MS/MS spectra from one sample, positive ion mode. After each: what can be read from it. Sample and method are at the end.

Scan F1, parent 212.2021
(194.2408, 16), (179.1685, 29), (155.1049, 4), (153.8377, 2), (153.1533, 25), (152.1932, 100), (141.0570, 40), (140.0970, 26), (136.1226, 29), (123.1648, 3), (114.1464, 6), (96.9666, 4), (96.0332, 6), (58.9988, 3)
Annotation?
Ion formula probably C13H26NO+. Much of the strong signal is not assigned to this ion. Eluted at 1901 s.

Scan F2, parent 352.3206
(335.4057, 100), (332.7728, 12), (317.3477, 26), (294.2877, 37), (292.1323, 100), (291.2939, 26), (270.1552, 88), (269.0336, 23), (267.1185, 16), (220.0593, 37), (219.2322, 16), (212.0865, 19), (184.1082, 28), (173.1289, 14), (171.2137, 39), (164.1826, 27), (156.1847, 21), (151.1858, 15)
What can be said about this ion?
Ion formula probably C20H43NNaO2+. Another ion of the same compound would help confirm this. Much of the strong signal is not assigned to this ion. Eluted at 1901 s.

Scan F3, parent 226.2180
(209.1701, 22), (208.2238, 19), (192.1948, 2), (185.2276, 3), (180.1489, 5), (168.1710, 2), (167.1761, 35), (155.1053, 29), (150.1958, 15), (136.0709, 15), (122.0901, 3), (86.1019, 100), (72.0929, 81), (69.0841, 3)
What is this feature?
Ion formula probably C14H28NO+. This scan alone may not settle the call. Much of the strong signal is not assigned to this ion. Eluted at 1906 s.

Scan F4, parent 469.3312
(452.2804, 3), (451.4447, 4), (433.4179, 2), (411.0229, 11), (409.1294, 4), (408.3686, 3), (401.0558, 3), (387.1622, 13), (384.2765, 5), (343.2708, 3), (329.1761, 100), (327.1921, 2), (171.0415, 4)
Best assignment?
Ion formula probably C28H46NaO4+. This scan alone may not settle the call. Much of the strong signal is not assigned to this ion. Eluted at 1925 s.

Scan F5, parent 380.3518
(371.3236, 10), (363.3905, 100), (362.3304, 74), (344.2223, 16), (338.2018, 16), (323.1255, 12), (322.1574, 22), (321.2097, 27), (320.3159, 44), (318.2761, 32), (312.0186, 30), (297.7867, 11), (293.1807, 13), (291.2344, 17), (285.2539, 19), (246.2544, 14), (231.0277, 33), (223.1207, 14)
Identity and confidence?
Ion formula probably C22H47NNaO2+. Another ion of the same compound would help confirm this. Much of the strong signal is not assigned to this ion. Eluted at 1926 s.

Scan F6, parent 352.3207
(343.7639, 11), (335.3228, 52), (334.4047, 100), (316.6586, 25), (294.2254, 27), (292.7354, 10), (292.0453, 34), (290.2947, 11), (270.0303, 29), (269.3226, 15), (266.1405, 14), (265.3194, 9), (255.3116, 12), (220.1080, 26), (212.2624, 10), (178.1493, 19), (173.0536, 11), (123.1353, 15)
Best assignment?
Ion formula probably C20H43NNaO2+. Another ion of the same compound would help confirm this. Much of the strong signal is not assigned to this ion. Eluted at 1930 s.

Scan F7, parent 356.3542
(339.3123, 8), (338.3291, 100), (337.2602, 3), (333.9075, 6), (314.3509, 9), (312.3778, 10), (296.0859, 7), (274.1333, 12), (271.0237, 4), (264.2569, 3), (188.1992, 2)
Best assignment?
Composition C22H46NO2+; not identified further. Much of the strong signal is not assigned to this ion. Eluted at 1932 s.

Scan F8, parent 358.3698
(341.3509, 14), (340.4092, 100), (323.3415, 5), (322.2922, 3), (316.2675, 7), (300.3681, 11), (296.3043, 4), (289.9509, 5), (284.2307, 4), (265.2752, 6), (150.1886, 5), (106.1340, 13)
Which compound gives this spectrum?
Ion formula probably C22H48NO2+. Eluted at 1933 s.

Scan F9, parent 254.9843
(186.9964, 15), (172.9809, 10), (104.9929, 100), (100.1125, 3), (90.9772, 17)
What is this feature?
Probably not a sample metabolite as such: salt cluster ion, C5H7O6Na4+. Estimated probability 0.97. Eluted at 1933 s.

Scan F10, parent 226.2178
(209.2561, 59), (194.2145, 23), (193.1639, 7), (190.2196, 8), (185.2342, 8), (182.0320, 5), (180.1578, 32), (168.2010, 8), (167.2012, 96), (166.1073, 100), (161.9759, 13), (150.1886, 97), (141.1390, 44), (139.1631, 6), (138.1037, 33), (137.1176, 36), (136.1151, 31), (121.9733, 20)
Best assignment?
Ion formula probably C14H28NO+. This scan alone may not settle the call. Much of the strong signal is not assigned to this ion. Eluted at 1935 s.

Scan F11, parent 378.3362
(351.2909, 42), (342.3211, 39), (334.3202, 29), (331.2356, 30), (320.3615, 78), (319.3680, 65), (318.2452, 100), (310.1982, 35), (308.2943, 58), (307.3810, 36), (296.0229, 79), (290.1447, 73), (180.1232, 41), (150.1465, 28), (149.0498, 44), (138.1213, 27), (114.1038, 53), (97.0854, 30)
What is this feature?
Ion formula probably C22H45NNaO2+. Another ion of the same compound would help confirm this. Much of the strong signal is not assigned to this ion. Eluted at 1944 s.

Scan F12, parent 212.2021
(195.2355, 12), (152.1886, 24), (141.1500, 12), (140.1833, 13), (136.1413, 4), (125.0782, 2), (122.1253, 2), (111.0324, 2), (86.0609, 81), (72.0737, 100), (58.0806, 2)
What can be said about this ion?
Ion formula probably C13H26NO+. Much of the strong signal is not assigned to this ion. Eluted at 1949 s.

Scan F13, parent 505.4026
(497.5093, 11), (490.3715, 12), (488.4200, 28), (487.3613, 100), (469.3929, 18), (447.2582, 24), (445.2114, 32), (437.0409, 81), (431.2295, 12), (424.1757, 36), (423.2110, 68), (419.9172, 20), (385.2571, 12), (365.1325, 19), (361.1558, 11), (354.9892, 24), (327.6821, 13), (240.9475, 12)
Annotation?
Ion formula probably C30H53N2O4+. This scan alone may not settle the call. Much of the strong signal is not assigned to this ion. Eluted at 1953 s.

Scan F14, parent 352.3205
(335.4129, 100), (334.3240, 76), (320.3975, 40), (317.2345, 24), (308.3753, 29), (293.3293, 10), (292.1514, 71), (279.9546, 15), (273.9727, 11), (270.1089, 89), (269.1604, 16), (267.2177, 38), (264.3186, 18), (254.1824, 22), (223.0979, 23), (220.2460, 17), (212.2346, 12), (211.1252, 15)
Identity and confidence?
Composition C20H43NNaO2+; not identified further. Another ion of the same compound would help confirm this. Much of the strong signal is not assigned to this ion. Eluted at 1959 s.

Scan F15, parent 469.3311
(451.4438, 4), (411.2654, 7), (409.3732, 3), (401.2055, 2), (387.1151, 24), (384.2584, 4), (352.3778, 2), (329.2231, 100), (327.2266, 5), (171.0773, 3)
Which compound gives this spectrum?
Ion formula probably C28H46NaO4+. This scan alone may not settle the call. Eluted at 1964 s.

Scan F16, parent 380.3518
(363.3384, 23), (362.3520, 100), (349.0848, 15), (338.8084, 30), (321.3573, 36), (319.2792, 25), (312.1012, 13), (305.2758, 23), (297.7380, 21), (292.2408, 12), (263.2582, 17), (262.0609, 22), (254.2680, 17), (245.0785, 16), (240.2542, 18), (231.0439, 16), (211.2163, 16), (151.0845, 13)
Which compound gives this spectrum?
Ion formula probably C22H47NNaO2+. Another ion of the same compound would help confirm this. Much of the strong signal is not assigned to this ion. Eluted at 1965 s.

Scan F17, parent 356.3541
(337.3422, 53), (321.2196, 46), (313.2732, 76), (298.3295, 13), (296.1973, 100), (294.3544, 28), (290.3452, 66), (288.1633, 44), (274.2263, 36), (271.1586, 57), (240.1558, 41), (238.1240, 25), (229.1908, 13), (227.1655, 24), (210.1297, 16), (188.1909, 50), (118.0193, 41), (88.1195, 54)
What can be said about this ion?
Composition C22H46NO2+; not identified further. Much of the strong signal is not assigned to this ion. Eluted at 1981 s.

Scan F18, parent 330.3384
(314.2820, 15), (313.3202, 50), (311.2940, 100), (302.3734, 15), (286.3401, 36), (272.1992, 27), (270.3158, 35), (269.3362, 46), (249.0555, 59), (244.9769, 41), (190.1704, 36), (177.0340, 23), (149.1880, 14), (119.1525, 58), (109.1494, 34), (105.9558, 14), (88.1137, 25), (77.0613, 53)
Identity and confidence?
Ion formula probably C20H44NO2+. Much of the strong signal is not assigned to this ion. Eluted at 1981 s.

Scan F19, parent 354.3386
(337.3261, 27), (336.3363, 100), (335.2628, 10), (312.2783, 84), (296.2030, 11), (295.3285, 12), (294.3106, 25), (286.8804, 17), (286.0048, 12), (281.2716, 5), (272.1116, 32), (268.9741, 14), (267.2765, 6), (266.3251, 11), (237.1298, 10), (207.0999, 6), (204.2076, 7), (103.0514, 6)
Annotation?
Ion formula probably C22H44NO2+. Much of the strong signal is not assigned to this ion. Eluted at 1982 s.

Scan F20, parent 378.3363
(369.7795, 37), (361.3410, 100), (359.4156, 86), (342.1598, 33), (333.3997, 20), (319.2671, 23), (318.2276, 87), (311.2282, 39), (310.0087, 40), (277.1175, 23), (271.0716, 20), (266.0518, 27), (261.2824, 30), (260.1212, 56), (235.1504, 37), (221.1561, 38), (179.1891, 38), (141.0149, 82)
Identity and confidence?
Composition C22H45NNaO2+; not identified further. Another ion of the same compound would help confirm this. Much of the strong signal is not assigned to this ion. Eluted at 1983 s.

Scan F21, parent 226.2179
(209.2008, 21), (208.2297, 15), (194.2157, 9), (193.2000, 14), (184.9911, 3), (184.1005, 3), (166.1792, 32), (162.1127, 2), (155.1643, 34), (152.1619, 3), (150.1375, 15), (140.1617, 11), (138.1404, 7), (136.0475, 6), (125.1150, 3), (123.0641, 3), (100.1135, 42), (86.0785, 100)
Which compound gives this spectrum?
Ion formula probably C14H28NO+. This scan alone may not settle the call. Much of the strong signal is not assigned to this ion. Eluted at 1984 s.

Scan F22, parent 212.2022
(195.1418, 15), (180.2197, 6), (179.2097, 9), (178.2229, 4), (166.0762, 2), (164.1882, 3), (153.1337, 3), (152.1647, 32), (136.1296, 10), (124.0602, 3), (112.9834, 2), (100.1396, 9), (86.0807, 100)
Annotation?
Ion formula probably C13H26NO+. Much of the strong signal is not assigned to this ion. Eluted at 1988 s.

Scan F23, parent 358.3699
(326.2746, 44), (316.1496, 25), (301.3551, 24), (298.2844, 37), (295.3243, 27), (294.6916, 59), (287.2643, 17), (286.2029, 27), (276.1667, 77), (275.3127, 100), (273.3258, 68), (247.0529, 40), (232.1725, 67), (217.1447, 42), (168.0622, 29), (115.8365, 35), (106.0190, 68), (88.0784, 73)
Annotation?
Ion formula probably C22H48NO2+. Much of the strong signal is not assigned to this ion. Eluted at 1991 s.

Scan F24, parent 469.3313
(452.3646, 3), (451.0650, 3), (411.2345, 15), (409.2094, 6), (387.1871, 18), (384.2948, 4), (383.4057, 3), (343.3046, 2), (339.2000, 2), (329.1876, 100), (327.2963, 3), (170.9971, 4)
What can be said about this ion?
Ion formula probably C28H46NaO4+. This scan alone may not settle the call. Much of the strong signal is not assigned to this ion. Eluted at 1993 s.

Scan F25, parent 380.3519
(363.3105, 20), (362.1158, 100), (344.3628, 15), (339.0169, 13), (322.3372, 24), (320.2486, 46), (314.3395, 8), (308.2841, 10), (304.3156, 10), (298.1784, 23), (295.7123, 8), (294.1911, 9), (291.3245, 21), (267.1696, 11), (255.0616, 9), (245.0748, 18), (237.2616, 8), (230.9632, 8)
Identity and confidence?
Ion formula probably C22H47NNaO2+. Another ion of the same compound would help confirm this. Much of the strong signal is not assigned to this ion. Eluted at 1994 s.

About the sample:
Sample origin: Homo sapiens
Instrument: LTQ Orbitrap Velos
Preparation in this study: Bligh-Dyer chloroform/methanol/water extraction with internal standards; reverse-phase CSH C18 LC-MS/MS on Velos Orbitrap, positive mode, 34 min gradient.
Strain: HEK293T
Material: cells
Treatment: viral protein NSP2 plasmid
Time: 48 h
Dataset: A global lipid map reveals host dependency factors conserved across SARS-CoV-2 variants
